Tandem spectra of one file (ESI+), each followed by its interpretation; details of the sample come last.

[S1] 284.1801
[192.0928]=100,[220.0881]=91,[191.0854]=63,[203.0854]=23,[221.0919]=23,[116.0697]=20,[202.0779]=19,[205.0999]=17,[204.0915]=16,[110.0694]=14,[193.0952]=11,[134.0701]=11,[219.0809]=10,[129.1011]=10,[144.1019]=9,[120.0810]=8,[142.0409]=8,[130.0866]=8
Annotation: Small ions: 116.0697 C5H10NO2+. RT 216 s.

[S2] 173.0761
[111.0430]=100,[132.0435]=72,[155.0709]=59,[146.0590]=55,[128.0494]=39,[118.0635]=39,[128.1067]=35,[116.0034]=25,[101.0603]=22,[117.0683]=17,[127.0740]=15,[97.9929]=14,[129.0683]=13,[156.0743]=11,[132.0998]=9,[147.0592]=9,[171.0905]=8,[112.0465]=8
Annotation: Unknown. RT 219 s.

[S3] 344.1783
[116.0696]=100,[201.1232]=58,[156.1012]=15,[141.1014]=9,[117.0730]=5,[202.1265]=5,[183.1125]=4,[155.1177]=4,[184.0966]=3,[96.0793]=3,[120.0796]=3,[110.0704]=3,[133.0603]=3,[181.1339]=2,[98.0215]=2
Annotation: Likely formula C15H25N3O6 ([M+H]+, ion C15H26N3O6+). Likely class: Carboxylic acids and derivatives. (p = 0.85). RT 220 s.
Assigned peaks: 201.1232 C9H17N2O3+ | 156.1012 C8H14NO2+ | 141.1014 C7H13N2O+ | 116.0696 C5H10NO2+
Chance of each structure for C15H25N3O6 [M+H]+: Asp-Ile-Pro, CCC(C)C(NC(=O)C(N)CC(=O)O)C(=O)N1CCCC1C(=O)O: 0.28 | Asp-Leu-Pro, CC(C)CC(NC(=O)C(N)CC(=O)O)C(=O)N1CCCC1C(=O)O: 0.05 | something else: 0.67

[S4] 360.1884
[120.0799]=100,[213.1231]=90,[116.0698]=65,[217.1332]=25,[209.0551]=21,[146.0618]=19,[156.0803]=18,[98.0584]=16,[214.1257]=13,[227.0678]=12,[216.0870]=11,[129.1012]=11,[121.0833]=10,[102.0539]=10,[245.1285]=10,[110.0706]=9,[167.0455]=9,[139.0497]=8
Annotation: Likely Phe-Pro-Pro, NC(Cc1ccccc1)C(=O)N1CCCC1C(=O)N1CCCC1C(=O)O or a close isomer (C19H25N3O4, [M+H]+). Likely class: Polypeptides. (p = 0.72). RT 221 s.
Assigned peaks: 245.1285 C14H17N2O2+ | 227.0678 C14H11O3+ | 217.1332 C13H17N2O+ | 213.1231 C10H17N2O3+ | 209.0551 C9H9N2O4+ | 167.0455 C7H7N2O3+ | 156.0803 C11H10N+ | 139.0497 C6H7N2O2+ | 120.0799 C8H10N+ | 116.0698 C5H10NO2+ | 110.0706 C5H8N3+ | 102.0539 C4H8NO2+ | 98.0584 C5H8NO+
Chance of each structure for C19H25N3O4 [M+H]+: Phe-Pro-Pro, NC(Cc1ccccc1)C(=O)N1CCCC1C(=O)N1CCCC1C(=O)O: 0.72 | something else: 0.28

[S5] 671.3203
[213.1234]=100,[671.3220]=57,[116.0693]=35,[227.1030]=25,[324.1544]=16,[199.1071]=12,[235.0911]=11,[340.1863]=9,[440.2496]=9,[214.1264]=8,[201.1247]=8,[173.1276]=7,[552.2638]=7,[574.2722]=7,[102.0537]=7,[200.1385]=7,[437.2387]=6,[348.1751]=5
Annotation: Likely formula C29H46N6O12 ([M+H]+, ion C29H47N6O12+). (p = 0.80). RT 226 s.
Assigned peaks: 671.3220 C29H47N6O12+ (precursor) | 574.2722 C24H40N5O11+ (loss of C5H7NO) | 552.2638 C25H38N5O9+ | 213.1234 C10H17N2O3+ | 200.1385 C9H18N3O2+ | 199.1071 C9H15N2O3+ | 173.1276 C8H17N2O2+ | 116.0693 C5H10NO2+ | 102.0537 C4H8NO2+

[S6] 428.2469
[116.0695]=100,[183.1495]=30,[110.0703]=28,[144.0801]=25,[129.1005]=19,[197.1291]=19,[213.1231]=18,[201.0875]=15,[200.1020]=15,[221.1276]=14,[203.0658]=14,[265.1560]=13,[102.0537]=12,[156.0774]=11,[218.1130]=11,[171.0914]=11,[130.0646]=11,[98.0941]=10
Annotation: Likely formula C19H33N5O6 ([M+H]+, ion C19H34N5O6+). This scan alone may not settle the call. (p = 0.77). RT 227 s.
Assigned peaks: 221.1276 C12H17N2O2+ | 218.1130 C8H16N3O4+ | 213.1231 C10H17N2O3+ | 203.0658 C7H11N2O5+ | 200.1020 C8H14N3O3+ | 183.1495 C10H19N2O+ | 171.0914 C11H11N2+ | 144.0801 C10H10N+ | 130.0646 C9H8N+ | 116.0695 C5H10NO2+ | 110.0703 C5H8N3+ | 102.0537 C4H8NO2+ | 98.0941 C6H12N+

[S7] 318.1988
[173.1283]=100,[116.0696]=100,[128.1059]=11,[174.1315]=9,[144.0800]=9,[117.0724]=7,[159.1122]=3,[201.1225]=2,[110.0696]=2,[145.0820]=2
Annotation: Small ions: 116.0696 C5H10NO2+. Tentative formulas, best first: C14H28N3O5+ (score 0.14, explains 86%). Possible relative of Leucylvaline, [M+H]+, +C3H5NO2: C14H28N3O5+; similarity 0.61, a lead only. RT 231 s.

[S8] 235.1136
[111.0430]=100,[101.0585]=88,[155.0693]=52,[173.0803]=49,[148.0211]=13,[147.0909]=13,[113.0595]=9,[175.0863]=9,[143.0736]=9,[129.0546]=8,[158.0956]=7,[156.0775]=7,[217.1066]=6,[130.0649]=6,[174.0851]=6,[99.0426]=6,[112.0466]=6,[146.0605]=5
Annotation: Tentative formulas, best first: C10H19O6+ (score 0.44, explains 67%). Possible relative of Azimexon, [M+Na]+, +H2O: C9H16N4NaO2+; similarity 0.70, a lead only. RT 232 s.

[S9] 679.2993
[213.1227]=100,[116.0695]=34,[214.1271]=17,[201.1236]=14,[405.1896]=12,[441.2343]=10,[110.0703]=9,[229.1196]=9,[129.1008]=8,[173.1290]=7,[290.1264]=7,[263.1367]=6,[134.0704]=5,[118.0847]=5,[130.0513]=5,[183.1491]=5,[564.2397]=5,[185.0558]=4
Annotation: Best ion formula, uncertain: C32H44N6NaO9+. Another ion of the same compound would help confirm this. (p = 0.68). RT 233 s.
Assigned peaks: 183.1491 C10H19N2O+ | 134.0704 C7H8N3+ | 118.0847 C5H12NO2+ | 116.0695 C5H10NO2+ | 110.0703 C5H8N3+

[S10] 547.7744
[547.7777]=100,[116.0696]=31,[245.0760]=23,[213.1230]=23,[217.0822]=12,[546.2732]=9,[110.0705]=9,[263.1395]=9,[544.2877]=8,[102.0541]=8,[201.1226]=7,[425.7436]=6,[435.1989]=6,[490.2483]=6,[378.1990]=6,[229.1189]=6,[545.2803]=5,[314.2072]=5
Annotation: Small ions: 116.0696 C5H10NO2+, 102.0541 C4H8NO2+. RT 236 s.

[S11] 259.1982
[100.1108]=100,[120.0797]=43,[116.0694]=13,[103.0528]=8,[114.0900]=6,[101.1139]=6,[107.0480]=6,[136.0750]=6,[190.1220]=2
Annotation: Small ions: 116.0694 C5H10NO2+, 100.1108 C6H14N+. Tentative formulas, best first: C13H27N2O3+ (score 0.25, explains 82%). RT 237 s.

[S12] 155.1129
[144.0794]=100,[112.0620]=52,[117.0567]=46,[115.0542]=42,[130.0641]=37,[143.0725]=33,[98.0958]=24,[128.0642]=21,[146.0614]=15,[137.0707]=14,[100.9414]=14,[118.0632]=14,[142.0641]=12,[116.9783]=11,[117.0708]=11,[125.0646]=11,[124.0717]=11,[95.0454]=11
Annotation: Neutral losses: CH5N to 124.0717. RT 238 s.

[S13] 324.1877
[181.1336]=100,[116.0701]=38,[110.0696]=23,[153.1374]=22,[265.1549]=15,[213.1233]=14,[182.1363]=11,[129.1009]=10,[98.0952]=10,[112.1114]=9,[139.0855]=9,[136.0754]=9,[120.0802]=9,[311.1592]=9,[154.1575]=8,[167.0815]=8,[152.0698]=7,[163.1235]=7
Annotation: Small ions: 154.1575 C10H20N+, 116.0701 C5H10NO2+, 112.1114 C7H14N+, 98.0952 C6H12N+. RT 238 s.

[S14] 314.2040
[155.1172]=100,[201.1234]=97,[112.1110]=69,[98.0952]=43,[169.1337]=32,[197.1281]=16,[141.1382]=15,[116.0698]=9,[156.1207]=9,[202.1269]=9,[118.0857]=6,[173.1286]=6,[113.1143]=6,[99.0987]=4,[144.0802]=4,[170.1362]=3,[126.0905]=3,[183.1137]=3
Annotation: Likely formula C15H27N3O4 ([M+H]+, ion C15H28N3O4+). Likely class: Carboxylic acids and derivatives. (p = 0.72). RT 239 s.
Assigned peaks: 201.1234 C9H17N2O3+ | 197.1281 C10H17N2O2+ | 173.1286 C8H17N2O2+ | 169.1337 C9H17N2O+ | 155.1172 C8H15N2O+ | 141.1382 C8H17N2+ | 118.0857 C5H12NO2+ | 116.0698 C5H10NO2+ | 112.1110 C7H14N+ | 98.0952 C6H12N+

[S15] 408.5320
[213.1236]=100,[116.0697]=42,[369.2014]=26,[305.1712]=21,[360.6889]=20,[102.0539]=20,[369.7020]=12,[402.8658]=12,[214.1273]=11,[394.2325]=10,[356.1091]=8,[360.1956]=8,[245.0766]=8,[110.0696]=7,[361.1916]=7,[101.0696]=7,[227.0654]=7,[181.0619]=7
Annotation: Small ions: 116.0697 C5H10NO2+, 102.0539 C4H8NO2+, 101.0696 C4H9N2O+. RT 242 s.

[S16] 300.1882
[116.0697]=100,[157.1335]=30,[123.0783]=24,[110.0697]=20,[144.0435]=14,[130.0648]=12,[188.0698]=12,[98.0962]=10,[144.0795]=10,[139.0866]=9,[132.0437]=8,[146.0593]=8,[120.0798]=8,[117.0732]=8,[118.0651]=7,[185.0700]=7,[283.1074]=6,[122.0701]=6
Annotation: Small ions: 116.0697 C5H10NO2+, 98.0962 C6H12N+. RT 244 s.

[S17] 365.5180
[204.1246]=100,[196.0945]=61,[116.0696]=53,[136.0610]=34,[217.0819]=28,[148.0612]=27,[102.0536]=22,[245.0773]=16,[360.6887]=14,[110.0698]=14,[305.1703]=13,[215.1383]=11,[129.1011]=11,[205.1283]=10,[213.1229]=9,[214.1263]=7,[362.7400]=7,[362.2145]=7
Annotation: Small ions: 116.0696 C5H10NO2+, 102.0536 C4H8NO2+. RT 246 s.

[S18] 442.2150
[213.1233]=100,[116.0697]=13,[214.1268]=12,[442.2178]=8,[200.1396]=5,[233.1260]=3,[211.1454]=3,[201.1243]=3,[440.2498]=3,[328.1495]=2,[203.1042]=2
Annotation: Small ions: 116.0697 C5H10NO2+. Tentative formulas, best first: C20H32N3O8+ (score 0.10, explains 85%). RT 248 s.

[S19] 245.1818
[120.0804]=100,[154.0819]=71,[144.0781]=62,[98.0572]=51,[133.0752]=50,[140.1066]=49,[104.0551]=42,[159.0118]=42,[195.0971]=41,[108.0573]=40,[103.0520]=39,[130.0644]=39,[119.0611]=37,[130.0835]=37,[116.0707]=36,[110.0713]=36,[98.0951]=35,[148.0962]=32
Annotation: Small ions: 98.0951 C6H12N+. RT 249 s.

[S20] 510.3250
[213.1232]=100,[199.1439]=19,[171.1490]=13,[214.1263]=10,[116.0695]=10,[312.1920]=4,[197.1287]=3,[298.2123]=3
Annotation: Likely CC(C)C(N)C(=O)NC(C(=O)NC(C(=O)N1CCCC1C(=O)N1CCCC1C(=O)O)C(C)C)C(C)C or a close isomer (C25H43N5O6, [M+H]+). Likely class: Polypeptides. (p = 0.78). RT 251 s.
Assigned peaks: 312.1920 C15H26N3O4+ | 213.1232 C10H17N2O3+ | 199.1439 C10H19N2O2+ | 171.1490 C9H19N2O+ | 116.0695 C5H10NO2+
Chance of each structure for C25H43N5O6 [M+H]+: CC(C)C(N)C(=O)NC(C(=O)NC(C(=O)N1CCCC1C(=O)N1CCCC1C(=O)O)C(C)C)C(C)C: 0.78 | something else: 0.22

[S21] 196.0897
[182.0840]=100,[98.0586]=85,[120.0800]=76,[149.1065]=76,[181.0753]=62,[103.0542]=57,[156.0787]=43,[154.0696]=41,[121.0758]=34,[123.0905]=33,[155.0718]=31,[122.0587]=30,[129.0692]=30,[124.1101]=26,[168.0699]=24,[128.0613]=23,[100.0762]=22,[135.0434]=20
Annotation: No annotation. RT 252 s.

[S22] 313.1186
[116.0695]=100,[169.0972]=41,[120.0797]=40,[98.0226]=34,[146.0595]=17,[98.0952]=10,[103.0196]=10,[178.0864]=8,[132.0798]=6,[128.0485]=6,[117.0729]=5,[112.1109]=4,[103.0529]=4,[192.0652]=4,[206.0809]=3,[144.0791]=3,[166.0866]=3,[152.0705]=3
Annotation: Likely formula C14H20N2O4S ([M+H]+, ion C14H21N2O4S+). This scan alone may not settle the call. (p = 0.73). RT 253 s.
Assigned peaks: 178.0864 C10H12NO2+ | 169.0972 C8H13N2O2+ | 146.0595 C9H8NO+ | 132.0798 C9H10N+ | 128.0485 C9H6N+ | 120.0797 C8H10N+ | 116.0695 C5H10NO2+ | 112.1109 C7H14N+ | 103.0196 C4H7OS+ | 98.0952 C6H12N+ | 98.0226 C4H4NO2+

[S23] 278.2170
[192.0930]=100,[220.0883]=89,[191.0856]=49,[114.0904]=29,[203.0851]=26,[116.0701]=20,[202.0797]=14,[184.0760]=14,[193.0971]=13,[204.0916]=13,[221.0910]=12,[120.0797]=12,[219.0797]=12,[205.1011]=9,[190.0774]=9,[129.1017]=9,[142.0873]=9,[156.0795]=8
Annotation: No annotation. RT 254 s.

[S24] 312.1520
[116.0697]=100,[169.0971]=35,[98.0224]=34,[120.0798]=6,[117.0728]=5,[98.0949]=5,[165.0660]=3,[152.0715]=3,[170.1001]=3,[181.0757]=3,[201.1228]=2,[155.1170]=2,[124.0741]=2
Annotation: Likely formula C14H21N3O5 ([M+H]+, ion C14H22N3O5+). Likely class: Carboxylic acids and derivatives. (p = 0.76). RT 256 s.
Assigned peaks: 169.0971 C8H13N2O2+ | 120.0798 C8H10N+ | 116.0697 C5H10NO2+ | 98.0949 C6H12N+ | 98.0224 C4H4NO2+

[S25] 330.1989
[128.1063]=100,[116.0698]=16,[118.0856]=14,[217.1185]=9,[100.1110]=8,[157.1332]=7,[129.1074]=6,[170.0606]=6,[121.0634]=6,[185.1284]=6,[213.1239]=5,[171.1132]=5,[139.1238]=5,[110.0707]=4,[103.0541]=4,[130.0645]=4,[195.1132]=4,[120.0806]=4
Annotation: Best ion formula, uncertain: C15H28N3O5+. (p = 0.56). RT 256 s.
Assigned peaks: 213.1239 C10H17N2O3+ | 185.1284 C9H17N2O2+ | 171.1132 C8H15N2O2+ | 170.0606 C11H8NO+ | 157.1332 C8H17N2O+ | 139.1238 C8H15N2+ | 128.1063 C7H14NO+ | 121.0634 C8H9O+ | 118.0856 C5H12NO2+ | 116.0698 C5H10NO2+ | 110.0707 C5H8N3+ | 103.0541 C8H7+ | 100.1110 C6H14N+

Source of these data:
Organism or sample type: Photorhabdus or Xenorhabdus
Acquired on: impact
Preparation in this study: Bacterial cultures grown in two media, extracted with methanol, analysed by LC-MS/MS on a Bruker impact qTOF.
Sample: material: bacterial culture extract; method: Bruker impact qTOF LC-MS/MS; extract: methanol
Study: PhotoXeno Thai screen
MassIVE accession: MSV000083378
